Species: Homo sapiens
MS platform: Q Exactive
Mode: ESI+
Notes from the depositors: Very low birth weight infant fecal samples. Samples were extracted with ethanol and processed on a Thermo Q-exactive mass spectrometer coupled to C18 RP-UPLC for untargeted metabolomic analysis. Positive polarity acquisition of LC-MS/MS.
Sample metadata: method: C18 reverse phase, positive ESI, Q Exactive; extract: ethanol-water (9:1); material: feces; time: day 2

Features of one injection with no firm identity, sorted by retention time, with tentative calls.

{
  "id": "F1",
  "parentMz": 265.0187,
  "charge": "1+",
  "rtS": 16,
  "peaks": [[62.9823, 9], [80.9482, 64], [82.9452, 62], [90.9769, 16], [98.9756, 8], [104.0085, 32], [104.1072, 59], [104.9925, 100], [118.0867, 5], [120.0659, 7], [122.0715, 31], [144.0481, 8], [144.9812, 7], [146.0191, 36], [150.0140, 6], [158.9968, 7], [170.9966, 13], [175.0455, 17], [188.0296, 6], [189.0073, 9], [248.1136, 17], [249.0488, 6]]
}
No annotation.

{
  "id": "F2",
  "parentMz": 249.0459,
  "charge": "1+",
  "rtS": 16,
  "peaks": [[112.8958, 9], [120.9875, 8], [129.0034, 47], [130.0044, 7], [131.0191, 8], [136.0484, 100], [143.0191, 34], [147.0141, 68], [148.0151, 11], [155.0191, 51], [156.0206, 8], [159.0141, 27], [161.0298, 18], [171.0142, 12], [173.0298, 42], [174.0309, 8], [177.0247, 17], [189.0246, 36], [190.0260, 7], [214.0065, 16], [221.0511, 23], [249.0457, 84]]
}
Mass differences fit CO to 221.0511, C2H4O2 to 189.0246. Tentative formulas, best first: C6H9N4O7+ (81% of fragment height).

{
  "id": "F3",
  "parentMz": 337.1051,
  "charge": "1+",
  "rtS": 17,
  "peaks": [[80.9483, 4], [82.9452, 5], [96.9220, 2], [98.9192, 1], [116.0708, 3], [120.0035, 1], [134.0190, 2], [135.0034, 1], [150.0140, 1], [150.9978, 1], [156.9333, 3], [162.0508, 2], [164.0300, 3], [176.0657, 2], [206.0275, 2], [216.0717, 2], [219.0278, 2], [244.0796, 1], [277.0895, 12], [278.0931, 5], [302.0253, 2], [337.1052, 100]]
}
Tentative composition C18H18NaO5+. This ion alone may not settle the call.

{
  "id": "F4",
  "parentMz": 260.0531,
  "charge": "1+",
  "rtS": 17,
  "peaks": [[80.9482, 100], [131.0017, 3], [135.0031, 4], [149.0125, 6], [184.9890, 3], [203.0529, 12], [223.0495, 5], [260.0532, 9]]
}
Tentative composition C6H15NO8P+. A better scan would help confirm this. Some main peaks are unassigned, so the spectrum may be mixed.

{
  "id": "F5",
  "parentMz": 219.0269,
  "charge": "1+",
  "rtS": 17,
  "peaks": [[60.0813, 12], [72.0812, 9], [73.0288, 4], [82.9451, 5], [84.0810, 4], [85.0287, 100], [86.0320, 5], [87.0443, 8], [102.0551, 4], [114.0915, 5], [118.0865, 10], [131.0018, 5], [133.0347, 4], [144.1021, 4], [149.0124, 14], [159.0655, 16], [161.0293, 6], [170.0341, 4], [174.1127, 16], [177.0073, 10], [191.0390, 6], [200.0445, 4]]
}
Tentative composition C6H12KO6+. A better scan would help confirm this. Estimated probability 0.76.
Assigned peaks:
73.0288 = C3H5O2+
85.0287 = C4H5O2+
87.0443 = C4H7O2+

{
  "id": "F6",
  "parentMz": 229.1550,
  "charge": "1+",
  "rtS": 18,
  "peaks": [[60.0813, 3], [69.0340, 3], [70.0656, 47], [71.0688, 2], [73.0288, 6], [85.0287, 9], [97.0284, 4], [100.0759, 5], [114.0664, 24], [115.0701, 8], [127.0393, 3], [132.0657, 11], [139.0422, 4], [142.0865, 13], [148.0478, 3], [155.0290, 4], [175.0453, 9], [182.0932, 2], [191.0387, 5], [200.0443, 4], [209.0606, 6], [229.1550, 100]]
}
Tentative composition C11H21N2O3+. Estimated probability 0.59.
Assigned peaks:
60.0813 = C3H10N+
69.0340 = C4H5O+
70.0656 = C4H8N+
73.0288 = C3H5O2+
85.0287 = C4H5O2+
97.0284 = C5H5O2+
100.0759 = C5H10NO+
127.0393 = C6H7O3+
132.0657 = C5H10NO3+
142.0865 = C7H12NO2+
229.1550 = C11H21N2O3+ (precursor)

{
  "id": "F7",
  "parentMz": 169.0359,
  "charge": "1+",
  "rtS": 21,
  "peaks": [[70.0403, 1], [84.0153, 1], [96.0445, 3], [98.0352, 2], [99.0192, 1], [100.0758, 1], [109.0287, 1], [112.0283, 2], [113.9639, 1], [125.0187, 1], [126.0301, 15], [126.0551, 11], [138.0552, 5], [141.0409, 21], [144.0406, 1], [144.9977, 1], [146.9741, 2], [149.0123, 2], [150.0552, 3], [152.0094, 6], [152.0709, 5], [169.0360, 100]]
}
[M+H]+ of C5H4N4O3; best candidate, uncertain: Uric acid, O=c1[nH]c(=O)c2[nH]c(O)nc2[nH]1. Estimated probability 0.51.
Assigned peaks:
98.0352 = C3H4N3O+
99.0192 = C3H3N2O2+
126.0301 = C4H4N3O2+
141.0409 = C4H5N4O2+
169.0360 = C5H5N4O3+ (precursor)
Structure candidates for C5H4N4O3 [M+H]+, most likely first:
Uric acid, O=c1[nH]c(=O)c2[nH]c(O)nc2[nH]1: 0.51
2,4-dihydro-1H-pyrazolo[4,3-d]pyrimidine-3,5,7-trione, O=c1[nH]c(=O)c2[nH][nH]c(=O)c2[nH]1: 0.04
something else: 0.45

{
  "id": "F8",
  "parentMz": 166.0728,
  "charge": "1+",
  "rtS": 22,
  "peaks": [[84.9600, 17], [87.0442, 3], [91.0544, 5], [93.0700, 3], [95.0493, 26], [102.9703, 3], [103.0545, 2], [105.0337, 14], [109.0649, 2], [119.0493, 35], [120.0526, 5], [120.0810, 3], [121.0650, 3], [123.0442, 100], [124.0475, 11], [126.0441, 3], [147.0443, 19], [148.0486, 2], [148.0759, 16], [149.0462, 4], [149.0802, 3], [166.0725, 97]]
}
Tentative composition C6H8N5O+. This spectrum alone may not be enough to confirm it. Some main peaks are unassigned, so the spectrum may be mixed.
